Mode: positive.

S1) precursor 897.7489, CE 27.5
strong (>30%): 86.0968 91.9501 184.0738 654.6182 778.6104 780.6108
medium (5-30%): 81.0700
Low-mass fragments fit 86.0968 C5H12N+, 81.0700 C6H9+. No confident formula. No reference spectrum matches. Eluted at 16.7 min.

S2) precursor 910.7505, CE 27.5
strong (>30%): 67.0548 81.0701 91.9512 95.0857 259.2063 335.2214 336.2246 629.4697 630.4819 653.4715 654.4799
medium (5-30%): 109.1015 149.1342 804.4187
Low-mass fragments fit 149.1342 C11H17+, 109.1015 C8H13+, 95.0857 C7H11+, 81.0701 C6H9+, 67.0548 C5H7+. No confident formula. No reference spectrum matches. Eluted at 16.3 min.

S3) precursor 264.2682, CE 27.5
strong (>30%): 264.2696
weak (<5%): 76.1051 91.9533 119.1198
Best ion formula, uncertain: C18H34N+. May be an in-source fragment. Eluted at 16.5 min.

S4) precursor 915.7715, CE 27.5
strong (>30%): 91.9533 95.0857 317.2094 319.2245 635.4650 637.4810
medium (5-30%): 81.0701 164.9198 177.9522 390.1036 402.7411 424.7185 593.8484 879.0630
Best ion formula, uncertain: C57H103O8+. Another ion of the same compound would help confirm this. The spectrum may be mixed. Eluted at 16.8 min.

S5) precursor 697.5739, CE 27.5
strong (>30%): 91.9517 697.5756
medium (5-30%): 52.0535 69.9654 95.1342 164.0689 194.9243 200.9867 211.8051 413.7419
Reads as inorganic or metal-containing ion. Eluted at 16.6 min.

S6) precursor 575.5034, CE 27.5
strong (>30%): 57.0702 [C4H9+] 63.9242 64.9179 67.0546 [C5H7+] 71.0859 [C5H11+] 81.0702 [C6H9+] 85.1014 [C6H13+] 91.9506 95.0856 [C7H11+] 111.1168 [C8H15+] 554.5760
Best ion formula, uncertain: C37H67O4+. The call may need more than this one scan. Eluted at 17.2 min.

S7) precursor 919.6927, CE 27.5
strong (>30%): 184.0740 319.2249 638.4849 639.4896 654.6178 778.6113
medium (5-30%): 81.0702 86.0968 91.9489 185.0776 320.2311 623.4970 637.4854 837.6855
Likely the lipid PC 46:6 (C54H96NO8P, [M+H]+). The selected precursor is its M+1 isotope peak. The spectrum may be mixed. Eluted at 16.7 min.

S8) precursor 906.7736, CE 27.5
strong (>30%): 655.6216 [C41H83O5+] 779.6144
medium (5-30%): 86.0967 91.9540 146.9821 575.5050 [C37H67O4+] 654.6141 778.6066 838.6855
weak (<5%): 81.0701 87.1001 95.0862 [C7H11+] 184.0747 279.2335
Best ion formula, uncertain: C55H104NO8+. Another ion of the same compound would help confirm this. The spectrum may be mixed. Eluted at 16.7 min.

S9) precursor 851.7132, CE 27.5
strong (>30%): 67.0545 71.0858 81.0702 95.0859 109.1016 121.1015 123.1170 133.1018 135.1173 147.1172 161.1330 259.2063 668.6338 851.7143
Low-mass fragments fit 161.1330 C12H17+, 147.1172 C11H15+, 135.1173 C10H15+, 133.1018 C10H13+, 123.1170 C9H15+, 121.1015 C9H13+, 109.1016 C8H13+, 95.0859 C7H11+, 81.0702 C6H9+, 71.0858 C5H11+, 67.0545 C5H7+. No confident formula. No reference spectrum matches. Eluted at 17.2 min.

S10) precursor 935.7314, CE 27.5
strong (>30%): 335.2203 935.7346 [precursor]
medium (5-30%): 91.9517 653.4760 655.4950
weak (<5%): 67.0549 [C5H7+] 81.0703 [C6H9+] 83.0864 [C6H11+] 103.9708 179.2241 335.2575 530.1307 601.5286 770.0723
Best ion formula, uncertain: C57H100NaO8+. The call may need more than this one scan. Eluted at 16.3 min.

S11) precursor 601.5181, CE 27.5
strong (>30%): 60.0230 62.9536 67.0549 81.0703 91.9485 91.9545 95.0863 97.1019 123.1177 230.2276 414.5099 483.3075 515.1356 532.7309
Best ion formula, uncertain: C39H69O4+. The call may need more than this one scan. Some main peaks are unassigned, so the spectrum may be mixed. Eluted at 16.7 min.

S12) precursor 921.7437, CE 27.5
strong (>30%): 239.0957 921.7479 [precursor]
medium (5-30%): 73.8921 83.0864 [C6H11+] 91.9542 167.0569 184.0746 [C5H15NO4P+] 225.0443 353.3352 397.9001 640.4988 [C36H69N2O5P+•] 723.0710 788.8282
A weak lead: PC O-46:6, C54H98NO7P, [M+NH4]+. Another ion of the same compound would help confirm this. Eluted at 17.1 min.

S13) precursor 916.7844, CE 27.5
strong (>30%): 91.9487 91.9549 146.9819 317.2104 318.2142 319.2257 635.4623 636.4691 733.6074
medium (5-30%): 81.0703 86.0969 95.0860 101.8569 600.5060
Low-mass fragments fit 95.0860 C7H11+, 86.0969 C5H12N+, 81.0703 C6H9+. No confident formula. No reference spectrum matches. The spectrum may be mixed. Eluted at 17.1 min.

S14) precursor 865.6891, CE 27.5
strong (>30%): 91.9502 203.1803 [C15H23+] 865.6904 [precursor]
medium (5-30%): 81.0704 [C6H9+] 95.0861 [C7H11+] 133.1012 [C10H13+] 202.9338 254.8902 319.2281 [C20H31O3+] 429.7738 529.3110 535.5121 585.4484 [C35H62NaO5+] 659.4550
Best ion formula, uncertain: C53H94NaO7+. The call may need more than this one scan. Eluted at 16.6 min.

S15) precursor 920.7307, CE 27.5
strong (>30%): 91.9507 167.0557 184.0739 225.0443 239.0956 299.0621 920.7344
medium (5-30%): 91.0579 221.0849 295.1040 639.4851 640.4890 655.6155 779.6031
Reads as siloxane background ion. Eluted at 16.9 min.

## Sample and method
Organism: Mus musculus
Mass spectrometer: Thermo Q Exactive Orbitrap
Material: blood plasma
Treatment: vehicle
Medium: control diet
Run details: sample source: Plasma
Study: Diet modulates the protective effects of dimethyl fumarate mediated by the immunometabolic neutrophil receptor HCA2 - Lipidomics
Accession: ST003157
